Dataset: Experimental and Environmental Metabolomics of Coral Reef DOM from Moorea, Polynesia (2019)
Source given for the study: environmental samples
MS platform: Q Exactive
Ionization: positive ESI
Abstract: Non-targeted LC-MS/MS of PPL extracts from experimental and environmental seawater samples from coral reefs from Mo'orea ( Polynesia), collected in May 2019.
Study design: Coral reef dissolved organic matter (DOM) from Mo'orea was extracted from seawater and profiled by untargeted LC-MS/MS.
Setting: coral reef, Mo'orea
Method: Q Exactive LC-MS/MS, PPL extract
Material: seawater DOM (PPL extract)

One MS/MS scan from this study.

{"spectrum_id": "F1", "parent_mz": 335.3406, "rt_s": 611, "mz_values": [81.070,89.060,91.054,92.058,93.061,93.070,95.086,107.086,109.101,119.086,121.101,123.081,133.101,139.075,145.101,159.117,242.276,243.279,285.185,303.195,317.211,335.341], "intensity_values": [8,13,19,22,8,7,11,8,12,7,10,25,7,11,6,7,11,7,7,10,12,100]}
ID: Fragments with one fitting formula: 133.101 C10H13+, 123.081 C8H11O+, 121.101 C9H13+, 119.086 C9H11+, 109.101 C8H13+, 107.086 C8H11+, 95.086 C7H11+, 93.070 C7H9+, 91.054 C7H7+, 89.060 C4H9O2+, 81.070 C6H9+. Often a marker: 91.054 (benzyl or tropylium), 89.060 (polyethylene glycol unit); isomers are possible. Formula: undetermined. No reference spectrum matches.
